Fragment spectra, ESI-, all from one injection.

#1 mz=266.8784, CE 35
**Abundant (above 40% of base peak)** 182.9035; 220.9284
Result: Reads as inorganic or metal-containing ion. Eluted at 10.9 min.

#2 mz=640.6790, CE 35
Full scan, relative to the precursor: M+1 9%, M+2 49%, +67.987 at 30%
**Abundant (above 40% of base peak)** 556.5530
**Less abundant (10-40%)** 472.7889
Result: Reads as inorganic or metal-containing ion. Eluted at 11.0 min.

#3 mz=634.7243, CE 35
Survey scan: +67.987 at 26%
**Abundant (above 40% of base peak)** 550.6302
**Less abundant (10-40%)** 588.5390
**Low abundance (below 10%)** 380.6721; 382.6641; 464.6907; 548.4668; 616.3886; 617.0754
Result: Reads as inorganic or metal-containing ion. Eluted at 11.2 min.

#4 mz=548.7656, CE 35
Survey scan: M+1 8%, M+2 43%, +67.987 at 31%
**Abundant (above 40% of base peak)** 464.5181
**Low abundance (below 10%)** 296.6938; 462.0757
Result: Reads as inorganic or metal-containing ion. Eluted at 11.1 min.

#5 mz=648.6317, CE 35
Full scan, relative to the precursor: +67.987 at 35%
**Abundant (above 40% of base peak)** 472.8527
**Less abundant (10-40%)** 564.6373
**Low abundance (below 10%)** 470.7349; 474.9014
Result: Reads as inorganic or metal-containing ion. Eluted at 10.9 min.

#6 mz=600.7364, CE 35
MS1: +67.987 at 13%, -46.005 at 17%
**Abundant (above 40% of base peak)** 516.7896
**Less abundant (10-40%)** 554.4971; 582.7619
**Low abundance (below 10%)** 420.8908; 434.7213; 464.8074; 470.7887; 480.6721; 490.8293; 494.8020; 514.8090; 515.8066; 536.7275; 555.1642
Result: Reads as inorganic or metal-containing ion. Eluted at 11.2 min.

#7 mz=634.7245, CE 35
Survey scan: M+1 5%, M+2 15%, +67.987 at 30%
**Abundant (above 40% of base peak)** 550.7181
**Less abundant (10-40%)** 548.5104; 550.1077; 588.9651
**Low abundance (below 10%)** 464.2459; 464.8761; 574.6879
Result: Reads as inorganic or metal-containing ion. Eluted at 11.2 min.

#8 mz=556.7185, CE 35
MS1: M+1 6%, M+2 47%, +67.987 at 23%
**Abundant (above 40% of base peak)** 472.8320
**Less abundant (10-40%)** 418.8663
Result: Reads as inorganic or metal-containing ion. Eluted at 11.0 min.

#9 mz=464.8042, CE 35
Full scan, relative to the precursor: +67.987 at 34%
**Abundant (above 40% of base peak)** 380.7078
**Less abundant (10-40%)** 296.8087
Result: Reads as inorganic or metal-containing ion. Eluted at 11.0 min.

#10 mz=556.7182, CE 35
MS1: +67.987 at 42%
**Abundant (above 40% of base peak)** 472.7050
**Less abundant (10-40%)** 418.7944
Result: Reads as inorganic or metal-containing ion. Eluted at 10.8 min.

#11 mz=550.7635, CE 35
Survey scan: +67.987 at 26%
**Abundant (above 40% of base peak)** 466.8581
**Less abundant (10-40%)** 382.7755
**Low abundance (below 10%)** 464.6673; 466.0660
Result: Reads as inorganic or metal-containing ion. Eluted at 11.2 min.

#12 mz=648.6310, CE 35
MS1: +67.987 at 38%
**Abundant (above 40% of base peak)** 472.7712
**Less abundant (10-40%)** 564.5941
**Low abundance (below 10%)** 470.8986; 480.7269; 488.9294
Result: Reads as inorganic or metal-containing ion. Eluted at 10.9 min.

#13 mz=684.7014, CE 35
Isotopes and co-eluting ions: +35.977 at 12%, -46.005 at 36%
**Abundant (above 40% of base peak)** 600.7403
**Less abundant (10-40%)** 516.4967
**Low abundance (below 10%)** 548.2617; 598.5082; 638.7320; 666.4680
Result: Reads as inorganic or metal-containing ion. Eluted at 11.2 min.

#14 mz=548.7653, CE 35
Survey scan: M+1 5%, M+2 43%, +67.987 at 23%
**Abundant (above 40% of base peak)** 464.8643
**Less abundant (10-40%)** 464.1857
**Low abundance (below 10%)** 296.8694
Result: Reads as inorganic or metal-containing ion. Eluted at 11.0 min.

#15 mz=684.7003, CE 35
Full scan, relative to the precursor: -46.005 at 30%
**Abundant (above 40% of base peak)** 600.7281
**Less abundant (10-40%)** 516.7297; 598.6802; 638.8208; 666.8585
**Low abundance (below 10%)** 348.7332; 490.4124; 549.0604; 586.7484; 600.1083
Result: Reads as inorganic or metal-containing ion. Eluted at 11.3 min.

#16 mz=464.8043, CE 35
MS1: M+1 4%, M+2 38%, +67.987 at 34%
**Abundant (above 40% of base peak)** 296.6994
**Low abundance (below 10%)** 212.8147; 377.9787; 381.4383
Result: Reads as inorganic or metal-containing ion. Eluted at 11.1 min.

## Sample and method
Listed for the study as a whole: Petroselinum crispum, blank sample
Instrument: LTQ-FT (Thermo Fisher Scientific)
Run details: treatment: cultivation shelf grown, 34S labeled; tissue: shoot; organism: Petroselinum crispum; cultivar: Paramount
Data set: LC-MS analysis of parsley
